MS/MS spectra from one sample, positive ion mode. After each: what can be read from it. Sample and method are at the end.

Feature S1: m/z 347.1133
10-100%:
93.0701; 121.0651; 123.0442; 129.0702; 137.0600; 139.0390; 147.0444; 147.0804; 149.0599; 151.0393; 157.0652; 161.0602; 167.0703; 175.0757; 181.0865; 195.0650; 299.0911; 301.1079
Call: The ion is C18H19O7+. This scan alone may not settle the call. Estimated probability 0.94. Retention 2.5 min.
Ranked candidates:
  guaiacylglycerol-beta-vanillic acid ether, COc1cc(C(O)C(CO)Oc2ccc(C(=O)O)cc2OC)ccc1O as [M+H-H2O]+, p=22%
  COc1cc(C2Oc3cc(C=O)cc(OC)c3OC2CO)ccc1O as [M+H]+, p=4%
  COc1cc(C2Oc3c(OC)cc(C(=O)O)cc3C2CO)ccc1O as [M+H]+, p=4%
  not listed, p=70%
Peak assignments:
  301.1079 = C17H17O5+ (loss of CH2O2)
  299.0911 = C17H15O5+ (loss of CH4O2)
  195.0650 = C10H11O4+
  181.0865 = C10H13O3+
  175.0757 = C11H11O2+
  167.0703 = C9H11O3+
  161.0602 = C10H9O2+
  157.0652 = C11H9O+
  151.0393 = C8H7O3+
  149.0599 = C9H9O2+
  147.0804 = C10H11O+
  147.0444 = C9H7O2+
  139.0390 = C7H7O3+
  137.0600 = C8H9O2+
  129.0702 = C10H9+
  123.0442 = C7H7O2+
  121.0651 = C8H9O+
  93.0701 = C7H9+

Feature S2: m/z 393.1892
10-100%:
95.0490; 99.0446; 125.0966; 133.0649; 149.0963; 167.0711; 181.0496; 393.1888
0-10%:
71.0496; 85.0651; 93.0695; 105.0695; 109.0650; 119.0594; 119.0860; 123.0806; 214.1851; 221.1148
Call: Tentative composition C19H30NaO7+. This ion alone may not settle the call. Estimated probability 0.57. Retention 2.9 min.
Peak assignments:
  393.1888 = C19H30NaO7+ precursor
  221.1148 = C11H18NaO3+
  181.0496 = C9H9O4+
  167.0711 = C9H11O3+
  149.0963 = C10H13O+
  133.0649 = C9H9O+
  125.0966 = C8H13O+
  119.0860 = C9H11+
  109.0650 = C7H9O+
  105.0695 = C8H9+
  99.0446 = C5H7O2+
  95.0490 = C6H7O+
  93.0695 = C7H9+
  85.0651 = C5H9O+
  71.0496 = C4H7O+

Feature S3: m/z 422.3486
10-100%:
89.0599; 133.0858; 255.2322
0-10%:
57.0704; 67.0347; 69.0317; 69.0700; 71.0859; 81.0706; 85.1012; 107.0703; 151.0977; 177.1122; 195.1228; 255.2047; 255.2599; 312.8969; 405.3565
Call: Small ions: 133.0858 C6H13O3+, 89.0599 C4H9O2+, 85.1012 C6H13+, 71.0859 C5H11+. Possible markers: 89.0599 (polyethylene glycol unit). Formula candidates: C22H48NO6+, score 0.33. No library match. Retention 6.2 min.

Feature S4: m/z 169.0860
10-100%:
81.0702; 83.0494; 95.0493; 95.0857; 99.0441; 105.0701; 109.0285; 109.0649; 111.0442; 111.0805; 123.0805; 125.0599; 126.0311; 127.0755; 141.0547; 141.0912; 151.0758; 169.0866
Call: The ion is C9H13O3+. This scan alone may not settle the call. Estimated probability 0.98. Retention 2.2 min.
Peak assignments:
  169.0866 = C9H13O3+ precursor
  151.0758 = C9H11O2+ (loss of H2O)
  141.0912 = C8H13O2+ (loss of CO)
  141.0547 = C7H9O3+ (loss of C2H4)
  127.0755 = C7H11O2+ (loss of C2H2O)
  126.0311 = C6H6O3+•
  125.0599 = C7H9O2+ (loss of C2H4O)
  111.0805 = C7H11O+ (loss of C2H2O2)
  111.0442 = C6H7O2+ (loss of C3H6O)
  109.0649 = C7H9O+ (loss of C2H4O2)
  109.0285 = C6H5O2+ (loss of C3H8O)
  105.0701 = C8H9+ (loss of CH2O2 + H2O)
  99.0441 = C5H7O2+ (loss of C4H6O)
  95.0857 = C7H11+ (loss of C2H2O3)
  95.0493 = C6H7O+ (loss of C3H6O2)
  83.0494 = C5H7O+ (loss of C4H6O2)
  81.0702 = C6H9+ (loss of C3H4O3)

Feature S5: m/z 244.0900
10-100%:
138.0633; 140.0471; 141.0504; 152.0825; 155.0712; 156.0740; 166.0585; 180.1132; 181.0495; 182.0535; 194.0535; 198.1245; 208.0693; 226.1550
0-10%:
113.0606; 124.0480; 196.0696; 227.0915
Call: Tentative composition C11H15O6+. The selected precursor is its M+1 isotope peak. Retention 1.1 min.

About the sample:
Sample origin: Homo sapiens
Acquired on: Q Exactive
Material: skin swab
Data set: Pharm vs Control Skin study
